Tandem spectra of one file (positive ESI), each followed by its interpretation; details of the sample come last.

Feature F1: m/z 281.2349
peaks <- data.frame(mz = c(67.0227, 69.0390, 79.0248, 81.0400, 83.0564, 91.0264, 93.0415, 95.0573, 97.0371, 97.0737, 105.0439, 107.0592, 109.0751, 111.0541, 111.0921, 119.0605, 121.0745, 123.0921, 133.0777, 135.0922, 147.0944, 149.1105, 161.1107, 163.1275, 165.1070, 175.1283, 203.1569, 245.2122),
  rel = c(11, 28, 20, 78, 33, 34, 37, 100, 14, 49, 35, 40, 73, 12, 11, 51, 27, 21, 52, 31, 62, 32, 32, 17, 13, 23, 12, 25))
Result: Precursor loses 2 H2O to 245.2122. Small ions: 123.0921 C7H11N2+, 111.0921 C6H11N2+. RT 6.0 min.

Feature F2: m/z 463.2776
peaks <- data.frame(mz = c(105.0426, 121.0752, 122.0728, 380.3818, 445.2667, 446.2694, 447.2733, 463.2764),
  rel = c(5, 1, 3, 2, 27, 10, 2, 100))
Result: Precursor loses H2O to 445.2667. Small ions: 121.0752 C7H9N2+. RT 5.6 min.

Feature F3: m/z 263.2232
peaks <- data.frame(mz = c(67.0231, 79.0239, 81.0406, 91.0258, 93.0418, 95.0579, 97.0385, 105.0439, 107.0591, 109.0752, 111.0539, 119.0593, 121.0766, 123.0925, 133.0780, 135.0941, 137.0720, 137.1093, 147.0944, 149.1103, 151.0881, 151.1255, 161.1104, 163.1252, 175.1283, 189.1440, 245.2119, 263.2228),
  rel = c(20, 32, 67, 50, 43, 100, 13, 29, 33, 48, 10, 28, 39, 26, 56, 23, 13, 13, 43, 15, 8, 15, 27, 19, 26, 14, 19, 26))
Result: Best ion formula, uncertain: C14H31O4+. May be an in-source fragment. Some main peaks are unassigned, so the spectrum may be mixed. RT 6.0 min.

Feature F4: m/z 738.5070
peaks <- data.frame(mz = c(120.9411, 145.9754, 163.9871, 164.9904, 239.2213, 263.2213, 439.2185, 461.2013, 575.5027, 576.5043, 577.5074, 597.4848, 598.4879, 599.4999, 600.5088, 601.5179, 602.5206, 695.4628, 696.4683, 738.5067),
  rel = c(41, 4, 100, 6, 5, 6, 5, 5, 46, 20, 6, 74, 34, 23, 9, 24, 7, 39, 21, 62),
  assignment = c(NA, NA, NA, NA, NA, "C14H31O4+", NA, NA, NA, NA, NA, "C37H66NaO4+ (C2H8NO4P lost)", NA, "C37H68NaO4+ (C2H6NO4P lost)", NA, "C37H70NaO4+ (C2H4NO4P lost)", NA, "C37H69NaO8P+ (C2H5N lost)", NA, "precursor"))
Result: Likely the lipid PE 34:2 (C39H74NO8P, [M+Na]+). Another ion of the same compound would help confirm this. RT 6.9 min.

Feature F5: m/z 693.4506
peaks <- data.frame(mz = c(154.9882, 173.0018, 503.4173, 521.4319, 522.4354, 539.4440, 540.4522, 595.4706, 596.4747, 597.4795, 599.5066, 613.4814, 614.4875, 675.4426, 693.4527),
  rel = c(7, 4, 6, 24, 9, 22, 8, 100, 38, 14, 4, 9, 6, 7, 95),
  assignment = c(NA, NA, NA, NA, NA, NA, NA, "C39H63O4+ (H3PO4 lost)", NA, NA, NA, "C39H65O5+ (HPO3 lost)", NA, NA, "precursor"))
Result: Likely formula C39H65O8P ([M+H]+, ion C39H66O8P+). This scan alone may not settle the call. RT 6.0 min.

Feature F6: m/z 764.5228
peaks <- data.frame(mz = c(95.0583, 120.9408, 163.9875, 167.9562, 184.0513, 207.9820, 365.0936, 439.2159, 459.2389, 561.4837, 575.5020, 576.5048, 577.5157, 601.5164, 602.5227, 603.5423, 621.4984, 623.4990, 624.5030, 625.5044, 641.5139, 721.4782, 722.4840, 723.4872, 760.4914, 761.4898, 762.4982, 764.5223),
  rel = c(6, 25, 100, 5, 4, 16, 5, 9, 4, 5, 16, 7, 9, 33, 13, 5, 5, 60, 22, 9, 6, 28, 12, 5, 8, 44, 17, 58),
  assignment = c(NA, NA, NA, NA, NA, NA, NA, NA, NA, "C34H66NaO4+", NA, NA, "C35H70NaO4+ (C6H6NO4P lost)", NA, NA, NA, NA, "C39H68NaO4+ (C2H8NO4P lost)", NA, NA, NA, "C39H71NaO8P+ (C2H5N lost)", NA, NA, NA, NA, NA, "precursor"))
Result: Best ion formula, uncertain: C41H76NNaO8P+. Another ion of the same compound would help confirm this. RT 7.1 min.

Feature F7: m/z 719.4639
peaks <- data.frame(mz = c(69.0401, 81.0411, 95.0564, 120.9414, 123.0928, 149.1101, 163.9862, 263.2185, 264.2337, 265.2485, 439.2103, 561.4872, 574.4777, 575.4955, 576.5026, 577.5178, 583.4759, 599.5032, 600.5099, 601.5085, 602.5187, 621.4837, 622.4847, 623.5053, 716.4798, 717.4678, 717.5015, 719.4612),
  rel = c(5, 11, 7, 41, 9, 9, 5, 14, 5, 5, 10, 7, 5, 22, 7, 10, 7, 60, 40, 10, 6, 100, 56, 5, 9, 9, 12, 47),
  assignment = c(NA, NA, NA, NA, NA, NA, NA, NA, NA, NA, NA, NA, NA, NA, NA, "C37H69O4+ (C2NaO4P lost)", NA, "C37H68NaO4+ (C2HO4P lost)", NA, NA, NA, "C39H66NaO4+ (H3PO4 lost)", NA, NA, NA, NA, NA, "precursor"))
Result: Best ion formula, uncertain: C39H69NaO8P+. RT 6.4 min.

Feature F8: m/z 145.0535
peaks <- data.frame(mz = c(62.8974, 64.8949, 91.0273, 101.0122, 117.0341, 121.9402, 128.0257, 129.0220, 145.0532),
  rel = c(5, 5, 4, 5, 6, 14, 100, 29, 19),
  assignment = c(NA, NA, NA, NA, NA, NA, "C6H7ClN+ (NH3 lost)", "C5H6ClN2+ (CH4 lost)", "precursor"))
Result: Best ion formula, uncertain: C6H10ClN2+. This scan alone may not settle the call. RT 7.1 min.

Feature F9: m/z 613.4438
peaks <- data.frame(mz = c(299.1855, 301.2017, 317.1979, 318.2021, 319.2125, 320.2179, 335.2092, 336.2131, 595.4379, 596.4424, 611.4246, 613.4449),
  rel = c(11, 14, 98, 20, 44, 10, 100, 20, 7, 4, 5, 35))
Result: Candidate ion formulas, none certain: C33H61N2O8+, score 0.21. RT 6.2 min.

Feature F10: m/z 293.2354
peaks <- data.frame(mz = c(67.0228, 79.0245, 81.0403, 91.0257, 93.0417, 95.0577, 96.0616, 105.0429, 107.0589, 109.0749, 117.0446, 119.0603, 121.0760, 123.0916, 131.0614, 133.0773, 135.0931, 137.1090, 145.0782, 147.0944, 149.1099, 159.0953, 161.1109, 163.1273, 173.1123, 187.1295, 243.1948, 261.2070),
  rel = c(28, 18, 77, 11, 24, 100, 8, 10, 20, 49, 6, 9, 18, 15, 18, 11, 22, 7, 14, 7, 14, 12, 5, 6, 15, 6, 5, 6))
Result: Small ions: 123.0916 C7H11N2+, 121.0760 C7H9N2+, 119.0603 C7H7N2+. RT 5.6 min.

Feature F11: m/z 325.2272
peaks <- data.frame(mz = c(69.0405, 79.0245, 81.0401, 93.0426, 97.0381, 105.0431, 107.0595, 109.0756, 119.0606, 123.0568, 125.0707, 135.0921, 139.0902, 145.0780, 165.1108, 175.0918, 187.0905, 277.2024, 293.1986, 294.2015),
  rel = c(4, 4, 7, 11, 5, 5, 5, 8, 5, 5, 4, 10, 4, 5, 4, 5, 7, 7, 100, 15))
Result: Small ions: 135.0921 C8H11N2+, 119.0606 C7H7N2+, 109.0756 C6H9N2+. RT 5.5 min.

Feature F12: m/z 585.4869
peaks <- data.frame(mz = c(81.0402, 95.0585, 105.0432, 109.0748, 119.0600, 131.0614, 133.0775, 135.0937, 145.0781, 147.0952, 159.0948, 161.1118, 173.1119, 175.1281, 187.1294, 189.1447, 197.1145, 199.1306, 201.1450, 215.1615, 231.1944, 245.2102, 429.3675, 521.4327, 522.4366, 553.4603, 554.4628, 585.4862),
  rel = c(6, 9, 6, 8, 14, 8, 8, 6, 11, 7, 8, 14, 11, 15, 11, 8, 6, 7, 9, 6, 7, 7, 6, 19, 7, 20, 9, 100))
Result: Precursor loses CH4O to 553.4603. Small ions: 119.0600 C7H7N2+. RT 5.6 min.

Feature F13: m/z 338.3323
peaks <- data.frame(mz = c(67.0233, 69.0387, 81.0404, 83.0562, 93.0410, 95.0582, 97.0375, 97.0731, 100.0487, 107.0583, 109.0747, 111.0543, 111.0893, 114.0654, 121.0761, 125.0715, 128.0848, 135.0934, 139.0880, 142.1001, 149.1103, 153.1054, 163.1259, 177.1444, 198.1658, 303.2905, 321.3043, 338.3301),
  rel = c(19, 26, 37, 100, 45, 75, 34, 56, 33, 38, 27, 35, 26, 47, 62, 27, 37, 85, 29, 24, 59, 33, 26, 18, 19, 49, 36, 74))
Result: Precursor loses NH3 to 321.3043. Small ions: 125.0715 C6H9N2O+, 121.0761 C7H9N2+, 114.0654 C4H8N3O+. RT 6.8 min.

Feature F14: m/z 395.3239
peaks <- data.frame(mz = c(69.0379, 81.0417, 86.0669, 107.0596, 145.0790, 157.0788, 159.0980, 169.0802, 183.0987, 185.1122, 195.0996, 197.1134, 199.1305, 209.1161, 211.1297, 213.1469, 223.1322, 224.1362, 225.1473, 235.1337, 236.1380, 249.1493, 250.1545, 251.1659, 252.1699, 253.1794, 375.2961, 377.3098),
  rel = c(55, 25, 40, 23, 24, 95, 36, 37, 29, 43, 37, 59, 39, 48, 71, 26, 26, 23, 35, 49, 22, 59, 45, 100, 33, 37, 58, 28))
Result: Small ions: 107.0596 C6H7N2+. RT 5.9 min.

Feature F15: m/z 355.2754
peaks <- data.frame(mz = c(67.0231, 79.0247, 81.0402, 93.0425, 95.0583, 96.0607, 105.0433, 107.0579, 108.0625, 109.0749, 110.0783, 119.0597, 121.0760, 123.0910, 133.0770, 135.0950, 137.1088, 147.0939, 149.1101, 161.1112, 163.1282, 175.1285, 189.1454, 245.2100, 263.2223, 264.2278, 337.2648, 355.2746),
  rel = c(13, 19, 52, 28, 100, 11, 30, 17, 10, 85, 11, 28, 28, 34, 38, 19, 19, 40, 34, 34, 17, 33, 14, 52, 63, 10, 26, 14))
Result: Precursor loses H2O to 337.2648. Small ions: 123.0910 C7H11N2+, 121.0760 C7H9N2+, 119.0597 C7H7N2+. RT 5.7 min.

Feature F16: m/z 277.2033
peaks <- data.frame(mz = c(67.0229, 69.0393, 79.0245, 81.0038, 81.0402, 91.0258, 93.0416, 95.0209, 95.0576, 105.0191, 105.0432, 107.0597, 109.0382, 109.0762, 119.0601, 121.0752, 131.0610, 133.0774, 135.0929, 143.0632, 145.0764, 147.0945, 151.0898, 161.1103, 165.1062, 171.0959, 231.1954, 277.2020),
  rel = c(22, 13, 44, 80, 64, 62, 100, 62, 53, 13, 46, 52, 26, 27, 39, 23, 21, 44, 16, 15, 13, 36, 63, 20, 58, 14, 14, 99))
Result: Small ions: 145.0764 C9H9N2+, 121.0752 C7H9N2+, 119.0601 C7H7N2+, 109.0762 C6H9N2+, 107.0597 C6H7N2+, 105.0191 C3H5O4+. RT 5.8 min.

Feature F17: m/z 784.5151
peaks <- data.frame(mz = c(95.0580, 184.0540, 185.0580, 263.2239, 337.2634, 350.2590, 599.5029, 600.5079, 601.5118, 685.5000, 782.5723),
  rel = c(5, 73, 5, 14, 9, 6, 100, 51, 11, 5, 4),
  assignment = c(NA, NA, NA, "C17H29NO+•", NA, NA, NA, "C33H72NNaO4P+ (C7H4O6 lost)", NA, NA, NA))
Result: Likely the lipid PS 34:1 (C40H76NO10P, [M+Na]+). Another ion of the same compound would help confirm this. RT 6.2 min.

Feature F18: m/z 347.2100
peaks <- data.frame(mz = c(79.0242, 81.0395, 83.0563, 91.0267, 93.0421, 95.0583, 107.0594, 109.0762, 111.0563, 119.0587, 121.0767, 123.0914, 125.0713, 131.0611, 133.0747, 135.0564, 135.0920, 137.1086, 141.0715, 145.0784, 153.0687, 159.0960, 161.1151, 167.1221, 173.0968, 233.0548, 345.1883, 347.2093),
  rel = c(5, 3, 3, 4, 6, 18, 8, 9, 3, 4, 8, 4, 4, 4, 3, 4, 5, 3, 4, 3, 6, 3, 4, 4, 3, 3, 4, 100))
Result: Small ions: 135.0920 C8H11N2+, 125.0713 C6H9N2O+, 123.0914 C7H11N2+, 109.0762 C6H9N2+. RT 5.5 min.

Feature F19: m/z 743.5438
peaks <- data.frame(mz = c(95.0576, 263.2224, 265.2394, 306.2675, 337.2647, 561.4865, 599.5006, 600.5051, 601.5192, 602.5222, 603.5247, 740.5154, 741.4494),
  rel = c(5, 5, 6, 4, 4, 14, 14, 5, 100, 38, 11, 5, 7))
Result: Best ion formula, uncertain: C41H77NO8P+. The selected precursor is its M+1 isotope peak. RT 6.9 min.

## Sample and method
Source given for the study: Several mushrooms species
Acquired on: impact HD
Study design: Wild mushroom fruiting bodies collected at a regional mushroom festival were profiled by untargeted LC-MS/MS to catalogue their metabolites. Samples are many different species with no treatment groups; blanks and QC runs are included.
Sample: setting: wild collected, mushroom festival, rural; extract: methanol; material: mushroom fruiting body tissue
Title: Mount Pisgah Mushrooms 2019 Samples
Keywords: Mushrooms, Mount Pisgah
